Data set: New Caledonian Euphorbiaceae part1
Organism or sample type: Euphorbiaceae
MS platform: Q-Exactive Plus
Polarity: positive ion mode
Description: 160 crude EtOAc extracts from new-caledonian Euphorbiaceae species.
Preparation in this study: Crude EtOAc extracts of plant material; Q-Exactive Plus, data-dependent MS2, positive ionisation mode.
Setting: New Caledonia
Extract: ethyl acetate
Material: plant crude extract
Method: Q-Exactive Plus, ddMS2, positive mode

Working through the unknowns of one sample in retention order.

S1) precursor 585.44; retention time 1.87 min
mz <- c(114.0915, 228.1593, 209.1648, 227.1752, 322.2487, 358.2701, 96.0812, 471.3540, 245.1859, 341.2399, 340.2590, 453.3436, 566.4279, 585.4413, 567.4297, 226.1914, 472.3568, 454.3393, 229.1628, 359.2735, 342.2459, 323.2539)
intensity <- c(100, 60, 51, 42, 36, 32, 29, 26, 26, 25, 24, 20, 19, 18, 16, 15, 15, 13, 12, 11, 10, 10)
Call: Tentatively NCCCCCC(=O)NCCCCCC(=O)NCCCCCC(=O)NCCCCCC(=O)NCCCCCC(=O)O (C30H57N5O6, [M+H]+). The selected precursor is its M+1 isotope peak. (p = 0.60)

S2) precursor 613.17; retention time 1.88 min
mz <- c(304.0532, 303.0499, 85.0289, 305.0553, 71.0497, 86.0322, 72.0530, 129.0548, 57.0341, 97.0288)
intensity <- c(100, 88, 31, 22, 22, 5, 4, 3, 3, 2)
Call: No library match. No confident formula. Low-mass fragments fit 85.0289 C4H5O2+, 71.0497 C4H7O+.

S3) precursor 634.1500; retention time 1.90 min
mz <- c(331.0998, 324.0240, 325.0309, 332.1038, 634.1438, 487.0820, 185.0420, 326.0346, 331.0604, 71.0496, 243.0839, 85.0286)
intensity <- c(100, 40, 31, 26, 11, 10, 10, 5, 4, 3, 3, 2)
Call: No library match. No confident formula.

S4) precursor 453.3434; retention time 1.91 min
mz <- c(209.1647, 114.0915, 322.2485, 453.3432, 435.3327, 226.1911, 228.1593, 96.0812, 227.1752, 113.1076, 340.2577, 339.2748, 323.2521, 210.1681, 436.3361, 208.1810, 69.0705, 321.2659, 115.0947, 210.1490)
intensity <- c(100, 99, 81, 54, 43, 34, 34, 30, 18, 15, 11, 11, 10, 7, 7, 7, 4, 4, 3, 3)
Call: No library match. No confident formula. Low-mass fragments fit 114.0915 C6H12NO+, 113.1076 C6H13N2+, 96.0812 C6H10N+.

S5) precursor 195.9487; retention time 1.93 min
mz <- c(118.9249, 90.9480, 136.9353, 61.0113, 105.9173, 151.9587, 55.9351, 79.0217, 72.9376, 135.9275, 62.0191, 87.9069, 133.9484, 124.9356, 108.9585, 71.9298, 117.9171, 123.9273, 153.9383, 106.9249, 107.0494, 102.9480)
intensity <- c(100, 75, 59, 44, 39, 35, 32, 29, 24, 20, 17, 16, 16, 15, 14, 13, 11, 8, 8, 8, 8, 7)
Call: Likely inorganic or metal-containing ion. (p = 0.80)

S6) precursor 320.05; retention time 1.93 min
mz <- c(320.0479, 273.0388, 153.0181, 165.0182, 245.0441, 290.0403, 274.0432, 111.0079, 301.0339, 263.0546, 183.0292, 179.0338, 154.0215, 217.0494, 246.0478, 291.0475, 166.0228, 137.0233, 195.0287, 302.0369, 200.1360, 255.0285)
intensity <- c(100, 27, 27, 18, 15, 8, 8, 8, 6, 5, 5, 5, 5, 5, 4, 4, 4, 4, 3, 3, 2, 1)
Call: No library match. No confident formula. Low-mass fragments fit 111.0079 C5H3O3+.

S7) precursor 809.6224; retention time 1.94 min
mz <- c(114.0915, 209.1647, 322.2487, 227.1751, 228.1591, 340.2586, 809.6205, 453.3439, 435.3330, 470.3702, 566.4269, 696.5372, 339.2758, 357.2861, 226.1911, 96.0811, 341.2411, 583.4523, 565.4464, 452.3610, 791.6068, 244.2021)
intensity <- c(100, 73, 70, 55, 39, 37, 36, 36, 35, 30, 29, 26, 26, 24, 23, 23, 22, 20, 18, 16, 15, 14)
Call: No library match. No confident formula. Low-mass fragments fit 114.0915 C6H12NO+, 96.0811 C6H10N+.

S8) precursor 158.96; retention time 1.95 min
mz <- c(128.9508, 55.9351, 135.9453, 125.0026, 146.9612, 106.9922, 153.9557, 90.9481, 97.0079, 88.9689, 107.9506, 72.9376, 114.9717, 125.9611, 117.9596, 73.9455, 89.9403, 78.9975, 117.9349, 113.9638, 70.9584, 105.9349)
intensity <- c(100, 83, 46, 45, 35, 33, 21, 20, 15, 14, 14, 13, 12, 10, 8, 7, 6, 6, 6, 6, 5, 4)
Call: Likely inorganic or metal-containing ion. (p = 0.80)

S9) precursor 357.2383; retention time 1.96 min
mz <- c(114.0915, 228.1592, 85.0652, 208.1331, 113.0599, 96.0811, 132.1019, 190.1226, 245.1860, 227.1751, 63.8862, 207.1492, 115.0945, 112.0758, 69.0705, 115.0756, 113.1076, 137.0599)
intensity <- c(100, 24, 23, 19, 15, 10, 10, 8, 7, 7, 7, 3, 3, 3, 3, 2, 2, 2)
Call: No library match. No confident formula. Low-mass fragments fit 132.1019 C6H14NO2+, 114.0915 C6H12NO+, 113.0599 C6H9O2+, 96.0811 C6H10N+, 85.0652 C5H9O+.

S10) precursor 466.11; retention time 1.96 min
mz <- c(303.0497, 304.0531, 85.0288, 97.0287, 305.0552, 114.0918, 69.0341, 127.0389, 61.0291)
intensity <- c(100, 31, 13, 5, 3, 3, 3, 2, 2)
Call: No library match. No confident formula. Low-mass fragments fit 85.0288 C4H5O2+.

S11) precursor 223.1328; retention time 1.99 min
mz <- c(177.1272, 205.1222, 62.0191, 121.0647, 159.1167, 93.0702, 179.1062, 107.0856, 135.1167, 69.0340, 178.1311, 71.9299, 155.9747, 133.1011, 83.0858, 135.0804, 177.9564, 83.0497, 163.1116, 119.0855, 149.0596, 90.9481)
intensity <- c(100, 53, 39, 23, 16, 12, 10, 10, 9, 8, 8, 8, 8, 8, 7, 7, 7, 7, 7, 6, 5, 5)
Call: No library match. No confident formula. Low-mass fragments fit 163.1116 C11H15O+, 159.1167 C12H15+, 135.1167 C10H15+, 135.0804 C9H11O+, 133.1011 C10H13+, 121.0647 C8H9O+, 119.0855 C9H11+, 107.0856 C8H11+, 93.0702 C7H9+, 83.0858 C6H11+, 83.0497 C5H7O+, 69.0340 C4H5O+.

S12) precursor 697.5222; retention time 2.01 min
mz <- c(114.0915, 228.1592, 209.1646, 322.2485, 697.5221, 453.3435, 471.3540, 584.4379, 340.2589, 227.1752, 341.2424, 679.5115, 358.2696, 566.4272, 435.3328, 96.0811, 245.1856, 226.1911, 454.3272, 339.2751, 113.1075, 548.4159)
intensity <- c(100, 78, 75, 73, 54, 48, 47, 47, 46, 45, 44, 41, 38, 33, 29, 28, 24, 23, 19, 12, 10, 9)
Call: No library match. No confident formula. Low-mass fragments fit 114.0915 C6H12NO+, 113.1075 C6H13N2+, 96.0811 C6H10N+.

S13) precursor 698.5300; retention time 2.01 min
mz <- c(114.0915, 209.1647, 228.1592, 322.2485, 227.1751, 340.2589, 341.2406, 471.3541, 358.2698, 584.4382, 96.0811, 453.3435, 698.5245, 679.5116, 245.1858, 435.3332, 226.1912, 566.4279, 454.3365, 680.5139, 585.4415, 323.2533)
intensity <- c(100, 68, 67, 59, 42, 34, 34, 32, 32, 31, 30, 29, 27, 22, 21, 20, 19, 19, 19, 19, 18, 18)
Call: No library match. No confident formula. Low-mass fragments fit 114.0915 C6H12NO+, 96.0811 C6H10N+.

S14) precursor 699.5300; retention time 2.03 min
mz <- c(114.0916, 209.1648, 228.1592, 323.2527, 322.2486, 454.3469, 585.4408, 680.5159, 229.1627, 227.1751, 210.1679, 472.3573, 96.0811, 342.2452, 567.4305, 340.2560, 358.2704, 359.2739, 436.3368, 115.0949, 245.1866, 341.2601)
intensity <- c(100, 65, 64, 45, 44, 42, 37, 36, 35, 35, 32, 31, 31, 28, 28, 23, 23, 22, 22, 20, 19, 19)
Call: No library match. No confident formula. Low-mass fragments fit 114.0916 C6H12NO+, 96.0811 C6H10N+.

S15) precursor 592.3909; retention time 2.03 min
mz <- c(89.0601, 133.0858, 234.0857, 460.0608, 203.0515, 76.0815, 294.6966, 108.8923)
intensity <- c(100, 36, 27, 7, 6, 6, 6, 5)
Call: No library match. No confident formula. Low-mass fragments fit 133.0858 C6H13O3+, 89.0601 C4H9O2+. Often a marker: 133.0858 (polyethylene glycol unit), 89.0601 (polyethylene glycol unit); isomers are possible.

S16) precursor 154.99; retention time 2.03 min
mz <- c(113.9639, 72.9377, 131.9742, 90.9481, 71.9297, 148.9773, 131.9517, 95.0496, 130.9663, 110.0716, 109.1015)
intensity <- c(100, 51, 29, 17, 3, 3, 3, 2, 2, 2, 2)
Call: Likely inorganic or metal-containing ion. (p = 0.80)

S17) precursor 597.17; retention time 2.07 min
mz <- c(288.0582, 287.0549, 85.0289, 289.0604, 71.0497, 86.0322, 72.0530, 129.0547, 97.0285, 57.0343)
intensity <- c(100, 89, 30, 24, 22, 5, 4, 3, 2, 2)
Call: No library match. No confident formula. Low-mass fragments fit 85.0289 C4H5O2+, 71.0497 C4H7O+.

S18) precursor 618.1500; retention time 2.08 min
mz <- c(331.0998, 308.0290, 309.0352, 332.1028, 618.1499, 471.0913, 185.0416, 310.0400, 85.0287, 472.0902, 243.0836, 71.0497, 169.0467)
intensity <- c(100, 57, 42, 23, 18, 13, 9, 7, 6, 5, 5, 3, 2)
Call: [M+Na]+ of C27H30O15; probably kaempferol-3-O-rutinoside, CC1OC(OCC2OC(Oc3c(-c4ccc(O)cc4)oc4cc(O)cc(O)c4c3=O)C(O)C(O)C2O)C(O)C(O)C1O or a near isomer. Likely class: Flavonoids. The selected precursor is its M+1 isotope peak. (p = 0.78)

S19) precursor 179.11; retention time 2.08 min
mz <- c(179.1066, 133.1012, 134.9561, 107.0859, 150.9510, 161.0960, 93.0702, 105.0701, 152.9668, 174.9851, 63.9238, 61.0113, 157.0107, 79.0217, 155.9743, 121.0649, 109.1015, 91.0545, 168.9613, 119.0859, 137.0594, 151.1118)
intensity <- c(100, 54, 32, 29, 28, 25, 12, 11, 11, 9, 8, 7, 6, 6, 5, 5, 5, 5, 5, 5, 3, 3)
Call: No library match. No confident formula.

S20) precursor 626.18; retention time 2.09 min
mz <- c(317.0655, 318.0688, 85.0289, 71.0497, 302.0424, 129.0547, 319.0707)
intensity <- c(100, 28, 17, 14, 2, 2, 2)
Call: Composition C28H33O16+; not identified further. The selected precursor is its M+1 isotope peak. (p = 0.96)

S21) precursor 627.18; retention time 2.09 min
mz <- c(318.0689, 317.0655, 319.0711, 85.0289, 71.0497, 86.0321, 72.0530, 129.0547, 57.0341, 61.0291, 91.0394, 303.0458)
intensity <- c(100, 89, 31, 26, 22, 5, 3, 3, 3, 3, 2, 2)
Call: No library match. No confident formula. Low-mass fragments fit 85.0289 C4H5O2+, 71.0497 C4H7O+.

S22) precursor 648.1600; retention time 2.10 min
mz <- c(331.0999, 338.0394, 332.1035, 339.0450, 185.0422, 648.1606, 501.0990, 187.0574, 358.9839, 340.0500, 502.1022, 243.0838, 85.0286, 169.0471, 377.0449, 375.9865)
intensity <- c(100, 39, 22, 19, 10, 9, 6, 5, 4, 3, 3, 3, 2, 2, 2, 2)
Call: [M+Na]+ of C28H32O16; probably isorhamnetin-3-O-rutinoside, COc1cc(-c2oc3cc(O)cc(O)c3c(=O)c2OC2OC(COC3OC(C)C(O)C(O)C3O)C(O)C(O)C2O)ccc1O or a near isomer. The selected precursor is its M+1 isotope peak. (p = 0.70)
